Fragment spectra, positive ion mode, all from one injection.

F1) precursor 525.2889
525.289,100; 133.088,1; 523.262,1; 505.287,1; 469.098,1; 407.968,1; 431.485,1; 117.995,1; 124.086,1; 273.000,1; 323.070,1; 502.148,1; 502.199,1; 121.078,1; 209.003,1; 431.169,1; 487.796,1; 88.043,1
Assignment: The ion is C22H46NaO12+. This ion alone may not settle the call. RT 37 s.

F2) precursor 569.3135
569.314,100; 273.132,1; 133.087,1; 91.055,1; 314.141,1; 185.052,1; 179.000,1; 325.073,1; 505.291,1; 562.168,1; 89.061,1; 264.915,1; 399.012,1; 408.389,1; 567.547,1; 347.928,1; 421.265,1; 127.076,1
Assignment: The ion is C24H50NaO13+. This ion alone may not settle the call. RT 43 s.

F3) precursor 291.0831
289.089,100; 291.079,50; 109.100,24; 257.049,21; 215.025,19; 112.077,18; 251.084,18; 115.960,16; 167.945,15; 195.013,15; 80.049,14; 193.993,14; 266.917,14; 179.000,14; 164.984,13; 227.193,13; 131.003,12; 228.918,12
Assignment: Small ions: 109.100 C8H13+, 80.049 C5H6N+. No confident formula. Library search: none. RT 64 s.

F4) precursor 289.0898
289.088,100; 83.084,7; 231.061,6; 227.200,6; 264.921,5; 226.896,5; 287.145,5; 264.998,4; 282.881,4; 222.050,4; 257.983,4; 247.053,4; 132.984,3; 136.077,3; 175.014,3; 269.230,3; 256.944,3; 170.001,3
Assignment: No confident formula. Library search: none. RT 68 s.

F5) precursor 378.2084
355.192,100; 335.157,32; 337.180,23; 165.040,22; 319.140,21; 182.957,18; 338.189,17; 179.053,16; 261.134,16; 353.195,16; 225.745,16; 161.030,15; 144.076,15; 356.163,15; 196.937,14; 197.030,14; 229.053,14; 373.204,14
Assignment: Small ions: 144.076 C5H10N3O2+. No confident formula. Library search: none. RT 74 s.

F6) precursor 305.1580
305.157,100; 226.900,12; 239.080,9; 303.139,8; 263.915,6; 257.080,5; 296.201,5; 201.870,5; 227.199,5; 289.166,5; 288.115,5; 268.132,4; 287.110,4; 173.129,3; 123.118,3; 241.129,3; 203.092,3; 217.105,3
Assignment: Tentative composition C12H26NaO7+. This ion alone may not settle the call. RT 89 s.

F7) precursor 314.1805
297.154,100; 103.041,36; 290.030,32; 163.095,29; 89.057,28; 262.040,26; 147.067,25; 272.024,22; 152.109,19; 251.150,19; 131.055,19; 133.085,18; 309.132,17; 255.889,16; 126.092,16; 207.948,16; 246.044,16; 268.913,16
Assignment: Mass differences fit NH3 to 297.154. Small ions: 126.092 C7H12NO+. No confident formula. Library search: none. RT 104 s.

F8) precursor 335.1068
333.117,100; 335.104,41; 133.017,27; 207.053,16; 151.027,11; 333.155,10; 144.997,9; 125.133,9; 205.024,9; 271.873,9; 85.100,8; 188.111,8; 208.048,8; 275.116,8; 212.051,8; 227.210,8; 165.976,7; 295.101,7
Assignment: Small ions: 125.133 C9H17+, 85.100 C6H13+. No confident formula. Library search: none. RT 119 s.

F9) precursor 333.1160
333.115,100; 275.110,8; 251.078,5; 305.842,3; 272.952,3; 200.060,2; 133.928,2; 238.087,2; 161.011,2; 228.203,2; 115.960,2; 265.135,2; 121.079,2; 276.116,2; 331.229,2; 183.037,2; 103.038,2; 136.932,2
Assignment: No confident formula. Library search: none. RT 124 s.

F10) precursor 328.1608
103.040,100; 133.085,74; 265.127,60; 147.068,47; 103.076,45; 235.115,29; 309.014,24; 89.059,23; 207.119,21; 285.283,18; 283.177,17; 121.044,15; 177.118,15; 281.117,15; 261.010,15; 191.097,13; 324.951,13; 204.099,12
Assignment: Small ions: 103.076 C5H11O2+, 89.059 C4H9O2+. Often a marker: 89.059 (polyethylene glycol unit); isomers are possible. No confident formula. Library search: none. RT 126 s.

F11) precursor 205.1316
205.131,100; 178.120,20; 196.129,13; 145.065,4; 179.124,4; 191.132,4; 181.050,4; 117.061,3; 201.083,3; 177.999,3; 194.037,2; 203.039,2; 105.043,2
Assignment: The ion is C10H18N2NaO+. A better scan would help confirm this. RT 162 s.

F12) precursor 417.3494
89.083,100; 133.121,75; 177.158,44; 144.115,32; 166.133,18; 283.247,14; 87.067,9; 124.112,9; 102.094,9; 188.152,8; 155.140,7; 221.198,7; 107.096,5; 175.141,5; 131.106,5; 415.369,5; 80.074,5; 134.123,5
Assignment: Small ions: 166.133 C9H16N3+, 124.112 C8H14N+. No confident formula. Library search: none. RT 163 s.

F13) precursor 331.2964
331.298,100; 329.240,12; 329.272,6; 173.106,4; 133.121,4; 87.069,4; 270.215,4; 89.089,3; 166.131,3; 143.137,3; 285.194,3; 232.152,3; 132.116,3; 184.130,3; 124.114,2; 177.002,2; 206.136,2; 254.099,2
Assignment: No confident formula. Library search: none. RT 165 s.

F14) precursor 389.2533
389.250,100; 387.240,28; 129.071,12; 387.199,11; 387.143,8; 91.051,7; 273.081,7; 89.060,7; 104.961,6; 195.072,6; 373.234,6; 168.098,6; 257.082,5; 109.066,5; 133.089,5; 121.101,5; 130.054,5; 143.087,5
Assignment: Small ions: 121.101 C9H13+, 89.060 C4H9O2+. Often a marker: 89.060 (polyethylene glycol unit); isomers are possible. No confident formula. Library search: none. RT 175 s.

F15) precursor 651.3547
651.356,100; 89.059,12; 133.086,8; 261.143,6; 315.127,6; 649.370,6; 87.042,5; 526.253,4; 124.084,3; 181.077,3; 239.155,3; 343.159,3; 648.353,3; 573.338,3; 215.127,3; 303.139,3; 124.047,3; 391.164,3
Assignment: The ion is C29H56NaO14+. This ion alone may not settle the call. RT 180 s.

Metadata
Source: Homo sapiens
Acquired on: maXis
Treatment: diet with fewer than 10 types of plants
Method: maXis QTOF LC-MS
Data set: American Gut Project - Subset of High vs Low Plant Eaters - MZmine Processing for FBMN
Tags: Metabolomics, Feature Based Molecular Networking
